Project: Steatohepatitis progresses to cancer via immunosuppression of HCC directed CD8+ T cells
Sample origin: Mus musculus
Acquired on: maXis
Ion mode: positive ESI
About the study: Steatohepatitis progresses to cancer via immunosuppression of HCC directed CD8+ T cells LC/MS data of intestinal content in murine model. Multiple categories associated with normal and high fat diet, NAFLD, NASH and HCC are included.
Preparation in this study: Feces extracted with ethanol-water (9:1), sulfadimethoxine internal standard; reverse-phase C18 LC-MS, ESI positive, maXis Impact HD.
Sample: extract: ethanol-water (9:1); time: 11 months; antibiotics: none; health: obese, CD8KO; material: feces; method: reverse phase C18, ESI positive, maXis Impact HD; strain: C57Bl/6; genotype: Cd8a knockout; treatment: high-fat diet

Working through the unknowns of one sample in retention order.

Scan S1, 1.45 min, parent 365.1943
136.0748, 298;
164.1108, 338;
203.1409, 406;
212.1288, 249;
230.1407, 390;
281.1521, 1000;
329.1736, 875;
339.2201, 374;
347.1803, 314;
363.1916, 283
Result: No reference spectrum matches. Ranked ion formulas (unconfirmed): C15H29N2O8+ (64% of fragment height). Precursor loses 2 H2O to 329.1736, C6H10O5 to 203.1409.

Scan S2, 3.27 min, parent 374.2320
86.0966, 1000 "C5H12N+";
116.0725, 257 "C5H10NO2+";
120.0806, 513 "C8H10N+";
132.1014, 148 "C6H14NO2+";
136.0809, 230;
159.0928, 174 "C10H11N2+";
225.1241, 411 "C11H17N2O3+";
229.1567, 527 "C11H21N2O3+";
243.1638, 158;
245.1882, 227 "C12H25N2O3+"
Result: Best ion formula, uncertain: C17H32N3O6+. This ion alone may not settle the call. Estimated probability 0.54.

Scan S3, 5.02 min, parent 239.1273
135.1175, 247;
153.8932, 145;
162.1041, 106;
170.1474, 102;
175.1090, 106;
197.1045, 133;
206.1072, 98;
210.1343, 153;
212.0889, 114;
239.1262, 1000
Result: The ion is C11H20NaO4+. This ion alone may not settle the call.

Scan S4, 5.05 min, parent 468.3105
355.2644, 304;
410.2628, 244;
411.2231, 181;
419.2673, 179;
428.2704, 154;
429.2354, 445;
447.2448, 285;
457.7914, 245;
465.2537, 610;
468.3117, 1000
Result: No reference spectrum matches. Formula: undetermined.

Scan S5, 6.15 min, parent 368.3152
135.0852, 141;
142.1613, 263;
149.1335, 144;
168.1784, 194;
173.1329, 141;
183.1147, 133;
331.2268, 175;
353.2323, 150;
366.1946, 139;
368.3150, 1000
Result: The ion is C20H43NNaO3+. This ion alone may not settle the call.

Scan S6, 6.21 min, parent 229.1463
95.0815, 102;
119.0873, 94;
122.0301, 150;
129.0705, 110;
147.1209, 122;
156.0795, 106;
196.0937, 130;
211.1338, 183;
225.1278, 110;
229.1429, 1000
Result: Best ion formula, uncertain: C12H21O4+. A better scan would help confirm this.

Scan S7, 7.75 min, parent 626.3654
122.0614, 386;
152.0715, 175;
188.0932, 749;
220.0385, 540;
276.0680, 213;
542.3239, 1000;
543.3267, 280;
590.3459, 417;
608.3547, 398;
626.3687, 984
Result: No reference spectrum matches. Formula: undetermined. Precursor loses H2O to 608.3547, 2 H2O to 590.3459.

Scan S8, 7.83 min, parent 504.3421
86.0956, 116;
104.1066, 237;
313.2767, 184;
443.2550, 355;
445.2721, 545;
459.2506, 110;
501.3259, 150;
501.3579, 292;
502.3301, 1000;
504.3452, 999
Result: The ion is C24H52NNaO6P+.

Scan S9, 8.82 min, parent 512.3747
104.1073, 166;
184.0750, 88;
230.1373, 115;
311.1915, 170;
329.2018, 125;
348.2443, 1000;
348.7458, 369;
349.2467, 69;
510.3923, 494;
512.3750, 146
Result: Best ion formula, uncertain: C25H55NO7P+. The call may need more than this one scan.

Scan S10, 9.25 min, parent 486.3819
86.0959, 179 "C5H12N+";
132.1031, 1000 "C6H14NO2+";
133.1053, 44;
147.1226, 21;
149.1288, 20;
177.1282, 25;
237.1242, 25
Result: Best ion formula, uncertain: C27H52NO6+. Estimated probability 0.54.

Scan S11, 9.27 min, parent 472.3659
100.0777, 36;
101.0849, 47;
116.0705, 165 "C5H10NO2+";
118.0868, 1000 "C5H12NO2+";
119.0918, 73;
192.1950, 38;
314.1823, 48;
409.3026, 42;
425.3378, 42;
439.3529, 38
Result: Best ion formula, uncertain: C26H50NO6+. Estimated probability 0.82.

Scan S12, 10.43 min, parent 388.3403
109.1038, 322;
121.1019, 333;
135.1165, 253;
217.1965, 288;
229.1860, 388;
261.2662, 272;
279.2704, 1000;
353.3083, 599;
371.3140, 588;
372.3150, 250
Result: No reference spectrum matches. Formula: undetermined. Precursor loses NH3 to 371.3140. Small ions: 121.1019 C9H13+.

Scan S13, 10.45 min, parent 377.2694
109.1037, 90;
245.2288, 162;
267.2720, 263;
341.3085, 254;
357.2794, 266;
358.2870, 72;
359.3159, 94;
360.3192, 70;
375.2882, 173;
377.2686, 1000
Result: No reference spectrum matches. Formula: undetermined. Precursor loses C5H8O4 to 245.2288.

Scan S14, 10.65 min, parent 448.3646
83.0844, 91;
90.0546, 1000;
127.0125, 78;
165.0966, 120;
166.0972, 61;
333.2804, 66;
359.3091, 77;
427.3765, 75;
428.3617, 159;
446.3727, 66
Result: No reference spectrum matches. Ranked ion formulas (unconfirmed): C24H50NO6+ (41% of fragment height). Small ions: 90.0546 C3H8NO2+.

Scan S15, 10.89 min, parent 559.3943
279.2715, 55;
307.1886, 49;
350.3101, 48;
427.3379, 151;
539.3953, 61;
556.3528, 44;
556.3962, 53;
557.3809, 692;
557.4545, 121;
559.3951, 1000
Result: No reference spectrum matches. Ranked ion formulas (unconfirmed): C29H55N2O8+ (64% of fragment height).

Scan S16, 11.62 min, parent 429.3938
109.1015, 1000 "C8H13+";
110.1045, 105;
127.1133, 249 "C8H15O+";
165.0909, 67;
180.9819, 72;
198.0154, 67;
393.3784, 361;
411.3882, 205 "C26H51O3+";
427.2588, 322;
427.3539, 160
Result: Best ion formula, uncertain: C26H53O4+. Estimated probability 0.57.

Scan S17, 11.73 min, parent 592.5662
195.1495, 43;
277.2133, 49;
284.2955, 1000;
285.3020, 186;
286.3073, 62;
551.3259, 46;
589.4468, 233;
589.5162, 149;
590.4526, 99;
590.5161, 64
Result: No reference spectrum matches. Ranked ion formulas (unconfirmed): C38H74NO3+ (39% of fragment height).

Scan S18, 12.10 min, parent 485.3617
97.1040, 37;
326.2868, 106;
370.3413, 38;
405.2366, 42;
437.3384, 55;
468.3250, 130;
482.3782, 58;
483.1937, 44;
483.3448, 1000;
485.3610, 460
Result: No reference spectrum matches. Ranked ion formulas (unconfirmed): C26H49N2O6+ (50% of fragment height).

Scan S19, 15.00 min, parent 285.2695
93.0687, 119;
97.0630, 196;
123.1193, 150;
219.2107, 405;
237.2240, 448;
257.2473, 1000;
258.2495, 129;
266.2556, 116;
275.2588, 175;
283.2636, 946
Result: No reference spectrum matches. Formula: undetermined.
